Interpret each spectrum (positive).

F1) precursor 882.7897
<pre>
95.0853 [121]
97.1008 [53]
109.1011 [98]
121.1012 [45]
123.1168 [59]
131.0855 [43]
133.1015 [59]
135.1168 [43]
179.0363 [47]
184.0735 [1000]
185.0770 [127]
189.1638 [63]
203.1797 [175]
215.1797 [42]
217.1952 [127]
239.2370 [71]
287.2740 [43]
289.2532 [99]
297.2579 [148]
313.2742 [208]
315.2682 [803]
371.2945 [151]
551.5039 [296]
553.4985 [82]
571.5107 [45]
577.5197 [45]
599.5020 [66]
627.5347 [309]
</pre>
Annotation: Small ions: 133.1015 C10H13+, 123.1168 C9H15+, 109.1011 C8H13+, 97.1008 C7H13+, 95.0853 C7H11+. RT 4256 s.

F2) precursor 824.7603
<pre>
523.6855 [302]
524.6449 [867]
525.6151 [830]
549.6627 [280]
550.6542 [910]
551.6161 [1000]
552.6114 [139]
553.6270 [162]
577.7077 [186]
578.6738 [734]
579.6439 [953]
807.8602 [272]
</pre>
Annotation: Best ion formula, uncertain: C51H100NO6+. What was isolated is the M+2 isotope of that ion. RT 4220 s.

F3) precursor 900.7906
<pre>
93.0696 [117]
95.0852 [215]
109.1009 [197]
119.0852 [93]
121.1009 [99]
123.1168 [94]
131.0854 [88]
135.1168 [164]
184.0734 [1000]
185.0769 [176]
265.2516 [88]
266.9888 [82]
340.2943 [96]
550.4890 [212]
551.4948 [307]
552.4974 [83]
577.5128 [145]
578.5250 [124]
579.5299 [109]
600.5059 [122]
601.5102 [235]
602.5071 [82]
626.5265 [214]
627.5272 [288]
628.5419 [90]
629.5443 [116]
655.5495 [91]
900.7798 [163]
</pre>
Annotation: Small ions: 135.1168 C10H15+, 131.0854 C10H11+, 123.1168 C9H15+, 121.1009 C9H13+, 119.0852 C9H11+, 109.1009 C8H13+, 95.0852 C7H11+, 93.0696 C7H9+. RT 4215 s.

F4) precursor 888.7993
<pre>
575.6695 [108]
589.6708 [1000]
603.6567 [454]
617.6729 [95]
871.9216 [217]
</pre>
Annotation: The ion is C56H106NO6+. This scan alone may not settle the call. RT 4249 s.

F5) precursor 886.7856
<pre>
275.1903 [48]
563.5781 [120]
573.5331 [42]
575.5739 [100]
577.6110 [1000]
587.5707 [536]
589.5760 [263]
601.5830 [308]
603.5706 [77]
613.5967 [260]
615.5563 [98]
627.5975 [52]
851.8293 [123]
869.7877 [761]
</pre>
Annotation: Best ion formula, uncertain: C56H104NO6+. RT 4221 s.

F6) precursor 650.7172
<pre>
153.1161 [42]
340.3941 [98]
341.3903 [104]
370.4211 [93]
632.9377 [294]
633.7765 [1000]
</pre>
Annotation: Likely inorganic or metal-containing ion. This scan alone may not settle the call. RT 4220 s.

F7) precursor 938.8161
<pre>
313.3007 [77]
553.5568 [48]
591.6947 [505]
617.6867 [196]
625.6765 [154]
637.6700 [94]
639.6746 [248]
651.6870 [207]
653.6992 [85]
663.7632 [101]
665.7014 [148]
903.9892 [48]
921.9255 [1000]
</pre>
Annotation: Best ion formula, uncertain: C60H108NO6+. This scan alone may not settle the call. RT 4250 s.

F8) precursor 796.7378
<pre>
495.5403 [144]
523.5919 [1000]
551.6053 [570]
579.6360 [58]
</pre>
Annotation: The ion is C49H98NO6+. This scan alone may not settle the call. RT 4234 s.

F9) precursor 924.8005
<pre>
313.3377 [73]
577.6624 [1000] (C41H85+)
603.6782 [133] (C43H87+)
605.6897 [245]
623.6589 [76]
625.6802 [210]
651.6780 [154] (C47H87+)
907.9424 [458]
</pre>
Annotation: Best ion formula, uncertain: C59H106NO6+. RT 4244 s.

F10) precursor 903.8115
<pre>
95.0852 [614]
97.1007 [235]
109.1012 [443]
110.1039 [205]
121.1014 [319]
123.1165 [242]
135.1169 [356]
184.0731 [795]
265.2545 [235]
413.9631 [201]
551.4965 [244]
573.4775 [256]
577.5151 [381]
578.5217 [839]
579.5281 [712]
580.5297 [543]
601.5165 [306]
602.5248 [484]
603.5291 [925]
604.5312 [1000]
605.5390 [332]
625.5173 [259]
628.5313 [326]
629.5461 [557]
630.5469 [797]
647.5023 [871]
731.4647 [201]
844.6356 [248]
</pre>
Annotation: Small ions: 135.1169 C10H15+, 123.1165 C9H15+, 121.1014 C9H13+, 109.1012 C8H13+, 97.1007 C7H13+, 95.0852 C7H11+. RT 4250 s.

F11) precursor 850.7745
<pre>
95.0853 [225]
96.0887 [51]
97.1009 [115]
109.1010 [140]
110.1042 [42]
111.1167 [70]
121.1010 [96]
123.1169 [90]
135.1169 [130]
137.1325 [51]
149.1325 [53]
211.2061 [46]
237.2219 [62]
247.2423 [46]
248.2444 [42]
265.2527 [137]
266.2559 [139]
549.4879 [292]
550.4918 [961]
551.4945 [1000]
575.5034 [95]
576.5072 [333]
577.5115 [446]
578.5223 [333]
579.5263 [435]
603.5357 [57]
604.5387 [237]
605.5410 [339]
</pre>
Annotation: Best ion formula, uncertain: C53H102NO6+. What was isolated is the M+2 isotope of that ion. RT 4225 s.

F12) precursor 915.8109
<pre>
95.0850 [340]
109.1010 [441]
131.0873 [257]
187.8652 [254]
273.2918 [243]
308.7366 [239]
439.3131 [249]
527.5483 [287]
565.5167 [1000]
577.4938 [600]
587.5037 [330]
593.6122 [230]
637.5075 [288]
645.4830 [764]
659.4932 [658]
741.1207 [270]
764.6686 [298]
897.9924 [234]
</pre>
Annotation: Small ions: 109.1010 C8H13+, 95.0850 C7H11+. RT 4234 s.

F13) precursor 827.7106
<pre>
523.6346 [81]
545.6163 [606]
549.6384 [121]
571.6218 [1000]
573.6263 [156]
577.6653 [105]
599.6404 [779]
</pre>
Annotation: The ion is C51H96NaO6+. This scan alone may not settle the call. RT 4223 s.

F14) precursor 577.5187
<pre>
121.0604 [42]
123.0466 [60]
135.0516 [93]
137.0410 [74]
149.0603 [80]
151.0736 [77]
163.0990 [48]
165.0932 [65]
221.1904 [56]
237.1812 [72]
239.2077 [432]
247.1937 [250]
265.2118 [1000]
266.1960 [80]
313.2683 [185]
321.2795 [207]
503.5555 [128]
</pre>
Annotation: Best ion formula, uncertain: C37H69O4+. This scan alone may not settle the call. Much of the strong signal is not assigned to this ion. RT 4224 s.

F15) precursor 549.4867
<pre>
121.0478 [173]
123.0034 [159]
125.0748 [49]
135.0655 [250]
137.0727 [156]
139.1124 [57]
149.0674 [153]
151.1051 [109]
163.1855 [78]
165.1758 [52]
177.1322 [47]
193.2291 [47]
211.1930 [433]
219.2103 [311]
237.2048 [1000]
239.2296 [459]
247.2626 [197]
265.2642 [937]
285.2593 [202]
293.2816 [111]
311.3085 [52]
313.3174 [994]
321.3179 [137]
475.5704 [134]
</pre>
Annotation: The ion is C35H65O4+. This scan alone may not settle the call. Much of the strong signal is not assigned to this ion. RT 4233 s.

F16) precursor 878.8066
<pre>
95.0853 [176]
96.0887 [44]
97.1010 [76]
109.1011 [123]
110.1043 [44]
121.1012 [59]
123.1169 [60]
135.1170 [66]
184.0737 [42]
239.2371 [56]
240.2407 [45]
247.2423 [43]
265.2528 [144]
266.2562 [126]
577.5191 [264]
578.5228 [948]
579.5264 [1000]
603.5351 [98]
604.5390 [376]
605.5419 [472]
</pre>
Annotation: Small ions: 135.1170 C10H15+, 123.1169 C9H15+, 121.1012 C9H13+, 109.1011 C8H13+, 97.1010 C7H13+, 95.0853 C7H11+. RT 4265 s.

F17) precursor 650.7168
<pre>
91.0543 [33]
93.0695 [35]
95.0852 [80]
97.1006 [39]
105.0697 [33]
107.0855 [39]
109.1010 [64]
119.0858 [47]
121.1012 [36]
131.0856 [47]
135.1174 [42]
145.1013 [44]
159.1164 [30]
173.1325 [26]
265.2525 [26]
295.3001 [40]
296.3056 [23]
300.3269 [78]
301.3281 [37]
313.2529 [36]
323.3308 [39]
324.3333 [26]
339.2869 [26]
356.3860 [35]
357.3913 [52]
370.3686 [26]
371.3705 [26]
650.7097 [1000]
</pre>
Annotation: Likely inorganic or metal-containing ion. This scan alone may not settle the call. RT 4217 s.

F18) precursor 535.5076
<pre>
93.0698 [50] (C7H9+)
95.0852 [422] (C7H11+)
97.1009 [1000] (C7H13+)
99.1163 [52] (C7H15+)
109.1009 [333] (C8H13+)
111.1167 [513] (C8H15+)
113.1323 [66] (C8H17+)
121.1011 [223] (C9H13+)
123.1169 [230] (C9H15+)
125.1325 [110] (C9H17+)
135.1167 [221] (C10H15+)
137.1324 [95] (C10H17+)
139.1113 [56] (C9H15O+)
149.1325 [134] (C11H17+)
151.1476 [42] (C11H19+)
163.1468 [55]
211.2058 [74] (C14H27O+)
219.2104 [119] (C16H27+)
237.2215 [180] (C16H29O+)
269.2461 [51]
295.2632 [98] (C19H35O2+)
535.5148 [566] (C35H67O3+ precursor)
</pre>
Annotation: Best ion formula, uncertain: C35H67O3+. RT 4261 s.

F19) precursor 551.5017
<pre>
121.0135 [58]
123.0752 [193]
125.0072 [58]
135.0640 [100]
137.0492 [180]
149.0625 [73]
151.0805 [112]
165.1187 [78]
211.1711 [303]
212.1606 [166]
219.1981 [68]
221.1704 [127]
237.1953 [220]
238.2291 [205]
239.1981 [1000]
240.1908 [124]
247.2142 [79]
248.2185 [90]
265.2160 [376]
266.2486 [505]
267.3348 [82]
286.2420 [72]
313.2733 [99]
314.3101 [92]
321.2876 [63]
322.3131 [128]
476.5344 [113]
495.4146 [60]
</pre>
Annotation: Best ion formula, uncertain: C35H67O4+. This scan alone may not settle the call. RT 4227 s.

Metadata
Species: Homo sapiens
MS platform: LTQ Orbitrap Velos
Material: Calu-3 2B4 cells
Method: lipidomics, positive mode
Treatment: MERS-CoV delta4b mutant infection
Time: 0 hours
Project: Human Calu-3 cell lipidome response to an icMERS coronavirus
